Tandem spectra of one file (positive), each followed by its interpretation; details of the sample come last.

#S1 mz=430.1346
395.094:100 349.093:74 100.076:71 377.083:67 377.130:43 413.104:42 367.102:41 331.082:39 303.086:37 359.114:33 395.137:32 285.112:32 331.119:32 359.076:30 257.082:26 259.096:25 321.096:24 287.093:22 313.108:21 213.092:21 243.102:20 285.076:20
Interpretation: Composition C18H24NO11+; not identified further. RT = 1.6 min.
Assigned peaks: 213.092 = C14H13O2+; 243.102 = C15H15O3+; 259.096 = C15H15O4+; 285.076 = C16H13O5+; 285.112 = C17H17O4+; 303.086 = C16H15O6+; 321.096 = C16H17O7+; 331.082 = C17H15O7+ (loss of CH9NO4); 349.093 = C17H17O8+ (loss of CH7NO3); 359.076 = C18H15O8+ (loss of H9NO3); 367.102 = C17H19O9+ (loss of CH5NO2)

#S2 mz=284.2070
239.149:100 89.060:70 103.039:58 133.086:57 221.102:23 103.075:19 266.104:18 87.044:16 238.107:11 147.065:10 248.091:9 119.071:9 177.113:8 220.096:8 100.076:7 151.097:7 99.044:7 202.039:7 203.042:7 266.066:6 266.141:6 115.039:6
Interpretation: Ion C12H30NO6+, likely [M+NH4]+ of C12H26O6; structure open. RT = 1.6 min.
Assigned peaks: 87.044 = C4H7O2+; 89.060 = C4H9O2+; 99.044 = C5H7O2+; 103.039 = C4H7O3+; 103.075 = C5H11O2+; 115.039 = C5H7O3+; 119.071 = C5H11O3+; 133.086 = C6H13O3+; 147.065 = C6H11O4+; 151.097 = C6H15O4+; 239.149 = C10H23O6+ (loss of C2H7N)

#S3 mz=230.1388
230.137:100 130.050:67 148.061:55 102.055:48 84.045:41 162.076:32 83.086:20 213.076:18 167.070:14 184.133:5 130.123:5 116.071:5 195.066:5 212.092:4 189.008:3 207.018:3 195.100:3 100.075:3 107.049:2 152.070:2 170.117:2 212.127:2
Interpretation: Likely 2-(cyclohexylamino)pentanedioic acid, O=C(O)CCC(NC1CCCCC1)C(=O)O (C11H19NO4, [M+H]+). Class: Carboxylic acids and derivatives. RT = 1.6 min.
Ranked candidates for C11H19NO4 [M+H]+: 2-(cyclohexylamino)pentanedioic acid, O=C(O)CCC(NC1CCCCC1)C(=O)O: 0.71; none of these: 0.29
Assigned peaks: 83.086 = C6H11+; 84.045 = C4H6NO+; 100.075 = C5H10NO+; 102.055 = C4H8NO2+; 116.071 = C5H10NO2+; 130.050 = C5H8NO3+; 130.123 = C7H16NO+; 148.061 = C5H10NO4+ (loss of C6H10); 162.076 = C6H12NO4+ (loss of C5H8); 167.070 = C9H11O3+ (loss of C2H9NO); 184.133 = C10H18NO2+ (loss of CH2O2); 230.137 = C11H20NO4+ precursor

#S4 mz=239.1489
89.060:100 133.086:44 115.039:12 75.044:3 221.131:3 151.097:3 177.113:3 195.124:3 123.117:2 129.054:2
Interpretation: Likely pentaethylene glycol, OCCOCCOCCOCCOCCO (C10H22O6, [M+H]+). Class: Organooxygen compounds. RT = 1.6 min.
Ranked candidates for C10H22O6 [M+H]+: pentaethylene glycol, OCCOCCOCCOCCOCCO: 0.86; none of these: 0.14
Assigned peaks: 89.060 = C4H9O2+; 115.039 = C5H7O3+; 133.086 = C6H13O3+

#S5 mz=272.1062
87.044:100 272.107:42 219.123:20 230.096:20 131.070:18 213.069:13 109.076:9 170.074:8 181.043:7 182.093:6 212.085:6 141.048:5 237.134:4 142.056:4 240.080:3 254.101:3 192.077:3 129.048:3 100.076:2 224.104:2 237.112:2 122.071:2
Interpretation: Ion formula probably C11H18N3O3S+. RT = 1.6 min.
Assigned peaks: 87.044 = C4H7O2+; 109.076 = C6H9N2+; 131.070 = C6H11O3+; 141.048 = C6H9N2S+; 170.074 = C7H12N3S+; 181.043 = C8H9N2OS+ (loss of C3H9NO2); 182.093 = C8H12N3O2+ (loss of C3H6OS); 212.085 = C9H14N3OS+ (loss of C2H4O2); 213.069 = C9H13N2O2S+ (loss of C2H5NO); 230.096 = C9H16N3O2S+ (loss of C2H2O); 272.107 = C11H18N3O3S+ precursor

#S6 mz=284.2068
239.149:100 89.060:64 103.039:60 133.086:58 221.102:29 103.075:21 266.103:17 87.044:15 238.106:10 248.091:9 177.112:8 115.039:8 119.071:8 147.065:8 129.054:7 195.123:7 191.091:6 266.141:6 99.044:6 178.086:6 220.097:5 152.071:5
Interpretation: Ion C12H30NO6+, likely [M+NH4]+ of C12H26O6; structure open. RT = 1.7 min.
Assigned peaks: 87.044 = C4H7O2+; 89.060 = C4H9O2+; 99.044 = C5H7O2+; 103.039 = C4H7O3+; 103.075 = C5H11O2+; 115.039 = C5H7O3+; 119.071 = C5H11O3+; 129.054 = C6H9O3+; 133.086 = C6H13O3+; 147.065 = C6H11O4+; 195.123 = C8H19O5+ (loss of C4H11NO); 239.149 = C10H23O6+ (loss of C2H7N)

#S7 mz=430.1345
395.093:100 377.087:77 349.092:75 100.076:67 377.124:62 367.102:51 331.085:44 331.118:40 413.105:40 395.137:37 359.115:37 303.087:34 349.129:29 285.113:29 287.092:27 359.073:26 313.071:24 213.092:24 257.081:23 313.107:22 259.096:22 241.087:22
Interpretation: Composition C18H24NO11+; not identified further. RT = 1.7 min.
Assigned peaks: 213.092 = C14H13O2+; 241.087 = C15H13O3+; 257.081 = C15H13O4+; 259.096 = C15H15O4+; 285.113 = C17H17O4+; 287.092 = C16H15O5+; 303.087 = C16H15O6+; 313.071 = C17H13O6+; 349.092 = C17H17O8+ (loss of CH7NO3); 367.102 = C17H19O9+ (loss of CH5NO2); 377.087 = C18H17O9+ (loss of 2 H2O + NH3)

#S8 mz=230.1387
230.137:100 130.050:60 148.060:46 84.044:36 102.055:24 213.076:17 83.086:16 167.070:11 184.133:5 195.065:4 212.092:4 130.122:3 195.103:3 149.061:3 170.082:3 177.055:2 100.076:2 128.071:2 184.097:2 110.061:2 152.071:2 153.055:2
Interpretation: Likely 2-(cyclohexylamino)pentanedioic acid, O=C(O)CCC(NC1CCCCC1)C(=O)O (C11H19NO4, [M+H]+). RT = 1.7 min.
Ranked candidates for C11H19NO4 [M+H]+: 2-(cyclohexylamino)pentanedioic acid, O=C(O)CCC(NC1CCCCC1)C(=O)O: 0.72; none of these: 0.28
Assigned peaks: 83.086 = C6H11+; 84.044 = C4H6NO+; 102.055 = C4H8NO2+; 130.050 = C5H8NO3+; 130.122 = C7H16NO+; 148.060 = C5H10NO4+ (loss of C6H10); 149.061 = C9H9O2+ (loss of C2H11NO2); 167.070 = C9H11O3+ (loss of C2H9NO); 170.082 = C8H12NO3+ (loss of C3H8O); 184.133 = C10H18NO2+ (loss of CH2O2); 195.103 = C11H15O3+ (loss of H2O + NH3); 230.137 = C11H20NO4+ precursor

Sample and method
Source given for the study: environmental samples
Instrument: Q Exactive
Study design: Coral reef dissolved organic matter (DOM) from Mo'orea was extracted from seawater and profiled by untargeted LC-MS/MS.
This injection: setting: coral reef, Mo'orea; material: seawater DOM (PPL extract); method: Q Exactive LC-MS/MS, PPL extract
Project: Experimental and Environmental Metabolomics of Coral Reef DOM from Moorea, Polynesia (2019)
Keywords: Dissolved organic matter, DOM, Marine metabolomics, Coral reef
